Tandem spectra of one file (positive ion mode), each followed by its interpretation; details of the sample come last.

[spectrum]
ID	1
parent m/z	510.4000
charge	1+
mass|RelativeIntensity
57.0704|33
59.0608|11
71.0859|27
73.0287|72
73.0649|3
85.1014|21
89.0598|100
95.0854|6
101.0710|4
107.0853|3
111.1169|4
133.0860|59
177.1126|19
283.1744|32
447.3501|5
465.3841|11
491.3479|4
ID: Tentative composition C26H56NO8+. Estimated probability 0.58. It comes off at 330 s.
Peak formulas, by exact mass: 283.1744 = C12H27O7+ | 177.1126 = C8H17O4+ | 133.0860 = C6H13O3+ | 111.1169 = C8H15+ | 95.0854 = C7H11+ | 89.0598 = C4H9O2+ | 85.1014 = C6H13+ | 73.0287 = C3H5O2+ | 71.0859 = C5H11+ | 57.0704 = C4H9+

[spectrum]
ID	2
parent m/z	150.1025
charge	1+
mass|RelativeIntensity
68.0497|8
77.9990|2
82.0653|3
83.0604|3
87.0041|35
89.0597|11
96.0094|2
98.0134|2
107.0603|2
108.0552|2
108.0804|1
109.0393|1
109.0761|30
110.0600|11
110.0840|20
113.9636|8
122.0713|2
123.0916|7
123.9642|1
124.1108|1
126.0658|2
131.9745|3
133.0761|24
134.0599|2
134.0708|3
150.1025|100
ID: Composition C8H12N3+; not identified further. Estimated probability 0.98. It comes off at 331 s.
Peak formulas, by exact mass: 150.1025 = C8H12N3+ (precursor) | 134.0708 = C7H8N3+ (loss of CH4) | 133.0761 = C8H9N2+ (loss of NH3) | 123.0916 = C7H11N2+ (loss of HCN) | 122.0713 = C6H8N3+ (loss of C2H4) | 109.0761 = C6H9N2+ (loss of C2H3N) | 108.0804 = C7H10N+ (loss of CH2N2) | 108.0552 = C5H6N3+ (loss of C3H6) | 107.0603 = C6H7N2+ (loss of C2H5N) | 83.0604 = C4H7N2+ (loss of C4H5N) | 82.0653 = C5H8N+ (loss of C3H4N2) | 68.0497 = C4H6N+ (loss of C4H6N2)

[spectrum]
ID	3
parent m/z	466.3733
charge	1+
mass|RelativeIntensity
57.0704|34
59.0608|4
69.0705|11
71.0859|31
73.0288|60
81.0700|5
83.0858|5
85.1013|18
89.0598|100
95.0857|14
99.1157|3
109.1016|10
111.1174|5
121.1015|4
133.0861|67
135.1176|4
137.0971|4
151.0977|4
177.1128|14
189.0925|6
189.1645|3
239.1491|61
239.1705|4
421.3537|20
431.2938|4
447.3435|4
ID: [M+NH4]+ of C24H48O7; a weak lead is CCCCCCCCCCCCCOCCOCCOCCOCCOCC(=O)OC or something close to it. Likely class: Carboxylic acids and derivatives. A better scan would help confirm this. Estimated probability 0.50. It comes off at 331 s.
Peak formulas, by exact mass: 421.3537 = C23H49O6+ (loss of CH3NO) | 239.1491 = C10H23O6+ | 137.0971 = C9H13O+ | 111.1174 = C8H15+ | 109.1016 = C8H13+ | 95.0857 = C7H11+ | 85.1013 = C6H13+ | 83.0858 = C6H11+ | 81.0700 = C6H9+ | 73.0288 = C3H5O2+ | 71.0859 = C5H11+ | 69.0705 = C5H9+ | 57.0704 = C4H9+
Candidates for C24H48O7 [M+NH4]+, with the chance of each: CCCCCCCCCCCCCOCCOCCOCCOCCOCC(=O)OC (0.50) | CCCCCCCCCCCCCOCCOCCOCCOCCOCCC(=O)O (0.14) | none of these (0.36)

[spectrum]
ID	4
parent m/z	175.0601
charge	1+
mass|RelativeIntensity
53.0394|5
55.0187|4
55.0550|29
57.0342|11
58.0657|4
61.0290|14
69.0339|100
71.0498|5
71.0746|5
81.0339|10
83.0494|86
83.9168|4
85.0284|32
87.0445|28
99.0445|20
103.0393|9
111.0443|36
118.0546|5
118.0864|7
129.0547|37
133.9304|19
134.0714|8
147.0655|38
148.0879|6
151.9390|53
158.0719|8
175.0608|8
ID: Ion C7H11O5+, likely [M+H]+ of C7H10O5; structure open. Estimated probability 0.73. It comes off at 331 s.
Peak formulas, by exact mass: 175.0608 = C7H11O5+ (precursor) | 147.0655 = C6H11O4+ (loss of CO) | 129.0547 = C6H9O3+ (loss of CH2O2) | 111.0443 = C6H7O2+ (loss of CH2O2 + H2O) | 103.0393 = C4H7O3+ (loss of C3H4O2) | 99.0445 = C5H7O2+ (loss of C2H4O3) | 87.0445 = C4H7O2+ (loss of C3H4O3) | 85.0284 = C4H5O2+ (loss of C3H6O3) | 83.0494 = C5H7O+ (loss of C2H4O4) | 81.0339 = C5H5O+ (loss of C2H6O4) | 71.0498 = C4H7O+ | 69.0339 = C4H5O+ | 61.0290 = C2H5O2+ | 57.0342 = C3H5O+ | 55.0550 = C4H7+ | 53.0394 = C4H5+
Candidates, with the chance of each: O=COC1COC2C(O)COC12 as [M+H]+ (0.41) | [2-(3,4-dihydroxyoxolan-2-yl)-2-hydroxyethyl] formate, O=COCC(O)C1OCC(O)C1O as [M+H-H2O]+ (0.06) | 3,5,10,11-tetraoxatricyclo[6.2.1.02,6]undecan-7-ol, OC1C2COC(O2)C2OCOC12 as [M+H]+ (0.06) | none of these (0.47)

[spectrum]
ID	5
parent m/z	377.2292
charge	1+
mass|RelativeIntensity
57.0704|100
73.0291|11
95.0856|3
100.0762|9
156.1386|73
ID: Tentative composition C20H34NaO5+. Another ion of the same compound would help confirm this. Estimated probability 0.81. It comes off at 332 s.
Peak formulas, by exact mass: 73.0291 = C3H5O2+ | 57.0704 = C4H9+

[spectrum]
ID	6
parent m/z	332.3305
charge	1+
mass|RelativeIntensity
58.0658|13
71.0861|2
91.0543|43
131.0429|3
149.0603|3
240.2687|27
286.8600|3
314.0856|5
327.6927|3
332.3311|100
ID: Likely Benzyl-dimethyl-tetradecylammonium, CCCCCCCCCCCCCC[N+](C)(C)Cc1ccccc1 or a close isomer (C23H42N, [M]+). Likely class: Benzene and substituted derivatives. Estimated probability 0.84. It comes off at 333 s.
Peak formulas, by exact mass: 332.3311 = C23H42N+ (precursor) | 240.2687 = C16H34N+ (loss of C7H8) | 91.0543 = C7H7+ | 71.0861 = C5H11+ | 58.0658 = C3H8N+
Candidates for C23H42N [M]+, with the chance of each: Benzyl-dimethyl-tetradecylammonium, CCCCCCCCCCCCCC[N+](C)(C)Cc1ccccc1 (0.84) | none of these (0.16)

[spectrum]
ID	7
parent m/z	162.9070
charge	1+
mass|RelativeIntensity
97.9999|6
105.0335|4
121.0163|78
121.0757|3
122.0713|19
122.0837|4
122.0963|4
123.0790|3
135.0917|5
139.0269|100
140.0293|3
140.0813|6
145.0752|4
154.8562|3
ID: Formula: undetermined. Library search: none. It comes off at 334 s.

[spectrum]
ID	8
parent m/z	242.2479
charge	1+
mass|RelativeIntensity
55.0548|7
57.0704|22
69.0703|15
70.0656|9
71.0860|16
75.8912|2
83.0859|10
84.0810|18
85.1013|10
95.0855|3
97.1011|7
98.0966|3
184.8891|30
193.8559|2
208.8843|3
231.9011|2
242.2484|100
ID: Ion C15H32NO+, likely [M+H]+ of C15H31NO; structure open. Estimated probability 0.96. It comes off at 335 s.
Peak formulas, by exact mass: 242.2484 = C15H32NO+ (precursor) | 98.0966 = C6H12N+ | 97.1011 = C7H13+ | 95.0855 = C7H11+ | 85.1013 = C6H13+ | 84.0810 = C5H10N+ | 83.0859 = C6H11+ | 71.0860 = C5H11+ | 70.0656 = C4H8N+ | 69.0703 = C5H9+ | 57.0704 = C4H9+ | 55.0548 = C4H7+

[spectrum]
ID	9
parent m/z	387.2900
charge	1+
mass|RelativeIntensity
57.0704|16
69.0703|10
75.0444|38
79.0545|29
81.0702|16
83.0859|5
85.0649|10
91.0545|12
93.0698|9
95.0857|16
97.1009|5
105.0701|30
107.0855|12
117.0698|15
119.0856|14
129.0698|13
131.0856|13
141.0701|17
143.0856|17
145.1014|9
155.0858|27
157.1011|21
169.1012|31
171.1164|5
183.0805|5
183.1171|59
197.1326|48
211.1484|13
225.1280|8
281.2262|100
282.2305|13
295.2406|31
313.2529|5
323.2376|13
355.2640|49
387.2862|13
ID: Tentative composition C25H39O3+. A better scan would help confirm this. Estimated probability 0.90. It comes off at 335 s.
Peak formulas, by exact mass: 387.2862 = C25H39O3+ (precursor) | 355.2640 = C24H35O2+ (loss of CH4O) | 323.2376 = C23H31O+ (loss of C2H8O2) | 313.2529 = C22H33O+ (loss of C3H6O2) | 295.2406 = C22H31+ (loss of C3H8O3) | 281.2262 = C21H29+ | 211.1484 = C16H19+ | 197.1326 = C15H17+ | 183.1171 = C14H15+ | 183.0805 = C13H11O+ | 171.1164 = C13H15+ | 169.1012 = C13H13+ | 157.1011 = C12H13+ | 155.0858 = C12H11+ | 145.1014 = C11H13+ | 143.0856 = C11H11+ | 141.0701 = C11H9+ | 131.0856 = C10H11+ | 129.0698 = C10H9+ | 119.0856 = C9H11+ | 117.0698 = C9H9+ | 107.0855 = C8H11+ | 105.0701 = C8H9+ | 97.1009 = C7H13+ | 95.0857 = C7H11+ | 93.0698 = C7H9+ | 91.0545 = C7H7+ | 85.0649 = C5H9O+ | 83.0859 = C6H11+ | 81.0702 = C6H9+ | 79.0545 = C6H7+ | 75.0444 = C3H7O2+ | 69.0703 = C5H9+ | 57.0704 = C4H9+

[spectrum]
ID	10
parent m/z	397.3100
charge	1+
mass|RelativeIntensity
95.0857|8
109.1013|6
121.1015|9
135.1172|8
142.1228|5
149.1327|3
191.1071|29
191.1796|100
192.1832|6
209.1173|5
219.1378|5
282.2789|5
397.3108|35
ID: Tentative composition C27H41O2+. Estimated probability 0.59. It comes off at 335 s.
Peak formulas, by exact mass: 397.3108 = C27H41O2+ (precursor) | 219.1378 = C14H19O2+ | 191.1796 = C14H23+ | 191.1071 = C12H15O2+ | 135.1172 = C10H15+ | 121.1015 = C9H13+ | 109.1013 = C8H13+ | 95.0857 = C7H11+

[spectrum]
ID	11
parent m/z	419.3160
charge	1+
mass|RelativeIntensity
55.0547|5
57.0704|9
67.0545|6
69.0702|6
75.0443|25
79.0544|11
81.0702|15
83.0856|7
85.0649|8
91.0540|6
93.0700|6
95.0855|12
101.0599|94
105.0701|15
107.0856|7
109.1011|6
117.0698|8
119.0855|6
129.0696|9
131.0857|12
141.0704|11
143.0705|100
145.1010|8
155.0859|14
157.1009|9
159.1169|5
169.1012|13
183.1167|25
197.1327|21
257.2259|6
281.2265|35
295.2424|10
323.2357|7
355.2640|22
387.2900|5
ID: Tentative composition C26H43O4+. Estimated probability 0.68. It comes off at 336 s.
Peak formulas, by exact mass: 387.2900 = C25H39O3+ (loss of CH4O) | 355.2640 = C24H35O2+ (loss of C2H8O2) | 323.2357 = C23H31O+ (loss of C3H12O3) | 257.2259 = C19H29+ | 197.1327 = C15H17+ | 183.1167 = C14H15+ | 169.1012 = C13H13+ | 159.1169 = C12H15+ | 157.1009 = C12H13+ | 155.0859 = C12H11+ | 145.1010 = C11H13+ | 143.0705 = C7H11O3+ | 141.0704 = C11H9+ | 131.0857 = C10H11+ | 129.0696 = C10H9+ | 119.0855 = C9H11+ | 117.0698 = C9H9+ | 109.1011 = C8H13+ | 107.0856 = C8H11+ | 105.0701 = C8H9+ | 101.0599 = C5H9O2+ | 95.0855 = C7H11+ | 93.0700 = C7H9+ | 91.0540 = C7H7+ | 85.0649 = C5H9O+ | 83.0856 = C6H11+ | 81.0702 = C6H9+ | 79.0544 = C6H7+ | 75.0443 = C3H7O2+ | 69.0702 = C5H9+ | 67.0545 = C5H7+ | 57.0704 = C4H9+ | 55.0547 = C4H7+
Candidates for C26H42O4 [M+H]+, with the chance of each: Maxacalcitol, C=C1C(=CC=C2CCCC3(C)C2CCC3C(C)OCCC(C)(C)O)CC(O)CC1O (0.26) | none of these (0.74)

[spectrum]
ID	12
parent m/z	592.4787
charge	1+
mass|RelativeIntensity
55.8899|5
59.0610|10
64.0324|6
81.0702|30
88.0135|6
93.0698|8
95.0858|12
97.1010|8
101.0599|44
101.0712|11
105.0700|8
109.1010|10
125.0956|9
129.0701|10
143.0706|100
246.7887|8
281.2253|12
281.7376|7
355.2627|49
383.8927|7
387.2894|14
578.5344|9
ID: Small ions: 143.0706 C7H11O3+, 129.0701 C10H9+, 109.1010 C8H13+, 105.0700 C8H9+, 101.0712 C4H9N2O+, 101.0599 C5H9O2+, 97.1010 C7H13+, 95.0858 C7H11+, 93.0698 C7H9+, 81.0702 C6H9+, 59.0610 C2H7N2+. Formula: undetermined. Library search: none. It comes off at 336 s.

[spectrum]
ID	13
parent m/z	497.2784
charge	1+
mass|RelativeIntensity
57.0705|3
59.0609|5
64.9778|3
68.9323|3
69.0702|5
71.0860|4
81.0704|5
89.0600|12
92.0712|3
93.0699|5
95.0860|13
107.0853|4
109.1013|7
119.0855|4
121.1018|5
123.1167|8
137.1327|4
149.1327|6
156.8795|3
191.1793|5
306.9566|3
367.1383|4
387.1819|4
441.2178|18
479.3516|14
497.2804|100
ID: [M+H]+ of C24H40N4O5S; best candidate, uncertain: Cc1c(C)c(S(=O)(=O)NC(N)=NCCCC(N)C(=O)OC(C)(C)C)c(C)c2c1OC(C)(C)CC2. A better scan would help confirm this. Estimated probability 0.53. It comes off at 337 s.
Peak formulas, by exact mass: 497.2804 = C24H41N4O5S+ (precursor) | 441.2178 = C20H33N4O5S+ (loss of C4H8) | 387.1819 = C17H29N3O5S+• | 191.1793 = C14H23+ | 149.1327 = C11H17+ | 137.1327 = C10H17+ | 123.1167 = C9H15+ | 121.1018 = C9H13+ | 119.0855 = C9H11+ | 109.1013 = C8H13+ | 107.0853 = C8H11+ | 95.0860 = C7H11+ | 93.0699 = C7H9+ | 92.0712 = C3H10NO2+ | 81.0704 = C6H9+ | 71.0860 = C5H11+ | 69.0702 = C5H9+ | 59.0609 = C2H7N2+ | 57.0705 = C4H9+
Candidates for C24H40N4O5S [M+H]+, with the chance of each: Cc1c(C)c(S(=O)(=O)NC(N)=NCCCC(N)C(=O)OC(C)(C)C)c(C)c2c1OC(C)(C)CC2 (0.53) | none of these (0.47)

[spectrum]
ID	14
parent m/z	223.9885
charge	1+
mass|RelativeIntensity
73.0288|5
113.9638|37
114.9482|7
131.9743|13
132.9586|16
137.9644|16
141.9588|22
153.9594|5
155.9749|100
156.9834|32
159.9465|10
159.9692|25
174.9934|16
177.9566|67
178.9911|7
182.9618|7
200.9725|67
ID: Reads as inorganic or metal-containing ion. Estimated probability 0.80. It comes off at 339 s.

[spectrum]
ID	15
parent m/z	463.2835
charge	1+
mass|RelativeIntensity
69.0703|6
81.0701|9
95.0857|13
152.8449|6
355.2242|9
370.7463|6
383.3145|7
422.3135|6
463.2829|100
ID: Tentative composition C28H40NaO4+. A better scan would help confirm this. Estimated probability 0.69. It comes off at 339 s.
Peak formulas, by exact mass: 463.2829 = C28H40NaO4+ (precursor) | 355.2242 = C21H32NaO3+ | 95.0857 = C7H11+ | 81.0701 = C6H9+ | 69.0703 = C5H9+
Candidates for C28H40O4 [M+Na]+, with the chance of each: Jiangxienone, CC(C)C(C)C=CC(C)C1CCC2C(=CC(=O)OC3(C)CCC=CC3=O)C(=O)CCC21C (0.29) | none of these (0.71)

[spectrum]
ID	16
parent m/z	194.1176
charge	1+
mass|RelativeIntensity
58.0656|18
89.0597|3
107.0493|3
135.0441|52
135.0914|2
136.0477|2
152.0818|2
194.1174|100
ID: Ion C11H16NO2+, likely [M]+ of C11H16NO2; structure open. Estimated probability 0.87. It comes off at 339 s.
Peak formulas, by exact mass: 194.1174 = C11H16NO2+ (precursor) | 135.0441 = C8H7O2+ (loss of C3H9N) | 107.0493 = C7H7O+ (loss of C4H9NO) | 58.0656 = C3H8N+
Candidates for C11H16NO2 [M]+, with the chance of each: (4-carboxyphenyl)methyl-trimethylazanium, C[N+](C)(C)Cc1ccc(C(=O)O)cc1 (0.57) | (3-carboxyphenyl)methyl-trimethylazanium, C[N+](C)(C)Cc1cccc(C(=O)O)c1 (0.06) | none of these (0.37)

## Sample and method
Source given for the study: environmental samples
MS platform: Q Exactive
Study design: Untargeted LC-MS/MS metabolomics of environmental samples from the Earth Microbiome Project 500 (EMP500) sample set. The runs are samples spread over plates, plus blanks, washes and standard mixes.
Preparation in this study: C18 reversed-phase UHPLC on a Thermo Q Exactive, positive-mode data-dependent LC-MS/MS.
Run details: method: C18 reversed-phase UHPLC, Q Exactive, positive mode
Title: EMP 500 Metabolomics
